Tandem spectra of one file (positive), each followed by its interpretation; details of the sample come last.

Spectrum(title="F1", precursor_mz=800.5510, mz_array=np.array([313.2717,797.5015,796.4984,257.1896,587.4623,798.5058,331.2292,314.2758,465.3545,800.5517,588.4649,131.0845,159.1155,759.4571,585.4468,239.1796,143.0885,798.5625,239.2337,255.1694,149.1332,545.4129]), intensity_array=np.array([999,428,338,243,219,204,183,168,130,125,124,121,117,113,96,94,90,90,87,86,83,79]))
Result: Likely formula C43H74O12 ([M+NH4]+, ion C43H78NO12+). This ion alone may not settle the call. Eluted at 9.6 min.
Peak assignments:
131.0845 C10H11+
149.1332 C11H17+
239.1796 C18H23+
257.1896 C18H25O+
313.2717 C19H37O3+
331.2292 C24H29N+•
465.3545 C28H49O5+
588.4649 C36H62NO5+
800.5517 precursor

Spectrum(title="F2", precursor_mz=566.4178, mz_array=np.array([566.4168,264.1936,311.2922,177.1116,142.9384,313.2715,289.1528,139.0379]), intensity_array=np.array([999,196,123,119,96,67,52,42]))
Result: Formula candidates: C29H61NO7P+ 0.44; C31H56N3O6+ 0.13. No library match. Eluted at 9.6 min.

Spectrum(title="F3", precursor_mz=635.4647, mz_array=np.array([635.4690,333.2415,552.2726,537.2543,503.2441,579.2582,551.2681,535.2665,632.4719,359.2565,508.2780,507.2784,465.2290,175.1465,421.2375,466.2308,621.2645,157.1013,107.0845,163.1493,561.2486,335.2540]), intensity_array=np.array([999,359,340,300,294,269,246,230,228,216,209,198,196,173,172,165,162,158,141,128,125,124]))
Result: Low-mass fragments fit 157.1013 C12H13+. No confident formula. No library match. Eluted at 9.2 min.

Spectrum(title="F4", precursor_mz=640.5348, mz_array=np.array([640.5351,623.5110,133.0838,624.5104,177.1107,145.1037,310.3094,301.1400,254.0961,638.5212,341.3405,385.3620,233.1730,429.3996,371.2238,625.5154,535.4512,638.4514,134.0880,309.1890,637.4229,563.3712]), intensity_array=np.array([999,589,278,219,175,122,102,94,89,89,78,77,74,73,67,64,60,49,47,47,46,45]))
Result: Ion formula probably C34H74NO9+. A better scan would help confirm this. Eluted at 10.1 min.

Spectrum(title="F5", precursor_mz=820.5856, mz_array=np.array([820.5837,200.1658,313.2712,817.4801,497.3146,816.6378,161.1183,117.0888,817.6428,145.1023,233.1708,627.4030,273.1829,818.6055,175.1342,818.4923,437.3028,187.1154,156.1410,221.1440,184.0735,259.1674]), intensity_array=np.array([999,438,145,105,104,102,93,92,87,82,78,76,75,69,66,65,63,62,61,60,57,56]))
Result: Likely formula C47H82NO8P ([M+H]+, ion C47H83NO8P+). Eluted at 9.0 min.

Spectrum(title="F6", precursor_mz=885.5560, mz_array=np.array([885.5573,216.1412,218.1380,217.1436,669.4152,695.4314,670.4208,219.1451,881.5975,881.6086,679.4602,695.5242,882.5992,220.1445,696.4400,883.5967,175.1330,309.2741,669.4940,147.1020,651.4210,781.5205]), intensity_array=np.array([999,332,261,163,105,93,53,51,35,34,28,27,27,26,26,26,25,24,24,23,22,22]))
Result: Low-mass fragments fit 147.1020 C7H15O3+. No confident formula. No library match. Eluted at 9.4 min.

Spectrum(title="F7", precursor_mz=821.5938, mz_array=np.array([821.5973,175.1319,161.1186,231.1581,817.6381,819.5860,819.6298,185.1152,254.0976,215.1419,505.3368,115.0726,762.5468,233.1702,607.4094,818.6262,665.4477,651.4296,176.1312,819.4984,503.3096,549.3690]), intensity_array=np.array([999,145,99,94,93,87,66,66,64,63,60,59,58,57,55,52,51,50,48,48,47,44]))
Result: Ion formula probably C42H86NaO13+. This ion alone may not settle the call. Eluted at 9.9 min.

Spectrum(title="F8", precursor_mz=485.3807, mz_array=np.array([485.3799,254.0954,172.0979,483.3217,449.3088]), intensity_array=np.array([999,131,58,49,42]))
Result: Ion formula C26H54NaO6+; adduct and structure open. This ion alone may not settle the call. Eluted at 9.2 min.

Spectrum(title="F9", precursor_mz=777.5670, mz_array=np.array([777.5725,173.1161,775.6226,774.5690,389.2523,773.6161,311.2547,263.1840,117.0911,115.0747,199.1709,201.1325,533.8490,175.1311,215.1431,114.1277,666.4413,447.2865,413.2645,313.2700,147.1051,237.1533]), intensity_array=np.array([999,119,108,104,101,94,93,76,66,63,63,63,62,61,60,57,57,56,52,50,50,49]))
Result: Ion formula probably C40H82NaO12+. This ion alone may not settle the call. Eluted at 10.0 min.

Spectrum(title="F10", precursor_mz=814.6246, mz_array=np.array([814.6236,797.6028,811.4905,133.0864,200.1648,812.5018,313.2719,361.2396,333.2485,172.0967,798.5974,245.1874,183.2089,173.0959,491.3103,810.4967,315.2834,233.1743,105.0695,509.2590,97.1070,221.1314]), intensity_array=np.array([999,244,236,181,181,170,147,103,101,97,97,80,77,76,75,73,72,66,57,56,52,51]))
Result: Low-mass fragments fit 133.0864 C6H13O3+, 105.0695 C8H9+. No confident formula. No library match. Eluted at 9.0 min.

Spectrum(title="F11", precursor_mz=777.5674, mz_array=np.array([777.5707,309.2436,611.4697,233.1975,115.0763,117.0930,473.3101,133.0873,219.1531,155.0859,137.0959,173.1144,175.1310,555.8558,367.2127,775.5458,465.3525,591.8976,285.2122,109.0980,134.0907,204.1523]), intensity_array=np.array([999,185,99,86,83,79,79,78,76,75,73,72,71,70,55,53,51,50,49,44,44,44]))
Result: Low-mass fragments fit 155.0859 C12H11+, 115.0763 C6H11O2+. No confident formula. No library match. Eluted at 9.4 min.

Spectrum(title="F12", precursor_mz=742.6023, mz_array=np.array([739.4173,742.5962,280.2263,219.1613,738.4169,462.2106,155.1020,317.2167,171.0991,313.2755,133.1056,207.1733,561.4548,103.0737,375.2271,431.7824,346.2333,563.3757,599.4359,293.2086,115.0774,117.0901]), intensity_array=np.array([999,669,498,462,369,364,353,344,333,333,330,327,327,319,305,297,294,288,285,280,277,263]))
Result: No confident formula. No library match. Eluted at 9.9 min.

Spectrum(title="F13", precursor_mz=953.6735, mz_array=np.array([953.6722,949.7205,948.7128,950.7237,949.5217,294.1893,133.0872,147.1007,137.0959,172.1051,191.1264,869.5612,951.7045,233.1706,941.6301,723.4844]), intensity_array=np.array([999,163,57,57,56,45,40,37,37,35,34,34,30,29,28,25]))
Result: Ion formula probably C48H98NaO16+. This ion alone may not settle the call. Eluted at 9.8 min.

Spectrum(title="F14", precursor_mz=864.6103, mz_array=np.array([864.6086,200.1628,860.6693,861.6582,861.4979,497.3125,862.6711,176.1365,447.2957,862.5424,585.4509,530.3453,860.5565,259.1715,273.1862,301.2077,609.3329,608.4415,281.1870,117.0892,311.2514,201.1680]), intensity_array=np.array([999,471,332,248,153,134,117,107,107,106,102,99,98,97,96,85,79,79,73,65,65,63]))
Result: Ion formula probably C49H87NO9P+. A better scan would help confirm this. Eluted at 8.9 min.

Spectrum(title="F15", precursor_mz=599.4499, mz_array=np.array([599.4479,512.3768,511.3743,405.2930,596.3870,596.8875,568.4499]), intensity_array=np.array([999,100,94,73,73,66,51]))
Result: Ion formula probably C32H64NaO8+. This ion alone may not settle the call. Eluted at 9.3 min.

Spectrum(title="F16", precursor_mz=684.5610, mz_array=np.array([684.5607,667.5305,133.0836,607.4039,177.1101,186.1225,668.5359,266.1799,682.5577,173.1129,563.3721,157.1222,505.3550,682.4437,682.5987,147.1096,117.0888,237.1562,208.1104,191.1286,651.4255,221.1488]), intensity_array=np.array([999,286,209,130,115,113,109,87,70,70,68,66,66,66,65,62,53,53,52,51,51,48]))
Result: Ion formula C36H78NO10+; adduct and structure open. A better scan would help confirm this. Eluted at 10.1 min.

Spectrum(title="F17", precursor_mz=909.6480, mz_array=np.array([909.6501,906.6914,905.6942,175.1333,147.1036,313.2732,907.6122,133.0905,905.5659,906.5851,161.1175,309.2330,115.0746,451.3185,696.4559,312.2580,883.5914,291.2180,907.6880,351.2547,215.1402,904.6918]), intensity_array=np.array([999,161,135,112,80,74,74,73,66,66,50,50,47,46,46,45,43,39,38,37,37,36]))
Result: Ion formula probably C46H94NaO15+. This ion alone may not settle the call. Eluted at 9.8 min.

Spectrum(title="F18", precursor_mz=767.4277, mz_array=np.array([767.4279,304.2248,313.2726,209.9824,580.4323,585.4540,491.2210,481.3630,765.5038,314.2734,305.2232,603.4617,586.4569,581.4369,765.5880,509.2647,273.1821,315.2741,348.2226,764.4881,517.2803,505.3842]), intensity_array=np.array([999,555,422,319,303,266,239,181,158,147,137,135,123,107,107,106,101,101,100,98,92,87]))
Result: No confident formula. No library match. Eluted at 9.7 min.

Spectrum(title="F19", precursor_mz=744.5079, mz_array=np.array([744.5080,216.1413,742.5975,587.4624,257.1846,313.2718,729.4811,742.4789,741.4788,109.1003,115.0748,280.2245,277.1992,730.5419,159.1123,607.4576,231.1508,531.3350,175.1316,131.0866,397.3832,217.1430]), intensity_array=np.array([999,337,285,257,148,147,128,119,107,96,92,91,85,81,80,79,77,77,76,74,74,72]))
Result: No confident formula. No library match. Eluted at 9.8 min.

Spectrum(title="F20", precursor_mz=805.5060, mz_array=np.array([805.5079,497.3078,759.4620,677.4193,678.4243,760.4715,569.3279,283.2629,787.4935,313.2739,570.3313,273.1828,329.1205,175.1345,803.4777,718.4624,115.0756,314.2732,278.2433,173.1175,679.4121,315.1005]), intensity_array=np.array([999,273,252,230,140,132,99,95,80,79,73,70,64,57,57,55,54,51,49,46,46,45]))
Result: Likely formula C43H74O12 ([M+Na]+, ion C43H74NaO12+). A better scan would help confirm this. Eluted at 9.6 min.
Peak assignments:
115.0756 C6H11O2+
173.1175 C9H17O3+
273.1828 C16H26NaO2+
283.2629 C18H35O2+
313.2739 C19H37O3+
329.1205 C13H22NaO8+
677.4193 C36H62NaO10+
759.4620 C41H68NaO11+ loss of C2H6O
760.4715 C41H69NaO11+•
787.4935 C43H72NaO11+ loss of H2O
805.5079 precursor

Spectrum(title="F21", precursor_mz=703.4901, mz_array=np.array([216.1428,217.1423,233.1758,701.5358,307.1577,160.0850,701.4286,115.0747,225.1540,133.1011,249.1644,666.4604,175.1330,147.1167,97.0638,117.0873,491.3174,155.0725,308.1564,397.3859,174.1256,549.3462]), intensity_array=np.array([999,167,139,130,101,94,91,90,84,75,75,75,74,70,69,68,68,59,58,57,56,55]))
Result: Low-mass fragments fit 147.1167 C11H15+, 133.1011 C10H13+. No confident formula. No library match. Eluted at 9.8 min.

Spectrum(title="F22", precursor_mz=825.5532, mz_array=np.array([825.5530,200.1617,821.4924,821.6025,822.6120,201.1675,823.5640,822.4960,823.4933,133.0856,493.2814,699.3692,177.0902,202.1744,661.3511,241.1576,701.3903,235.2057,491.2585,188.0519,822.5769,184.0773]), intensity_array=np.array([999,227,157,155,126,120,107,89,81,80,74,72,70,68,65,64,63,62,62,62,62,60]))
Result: No confident formula. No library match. Eluted at 8.9 min.

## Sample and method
Organism or sample type: Cyanobacteria
Mass spectrometer: maXis
Study design: A library of fractions from cyanobacterial collections was profiled by LC-MS/MS for natural product discovery on plates 32, 33 and 34. Runs are fractions of different collections plus solvent blanks; no experimental groups are compared.
Title: Cyanobacteria Plate 32 33 34
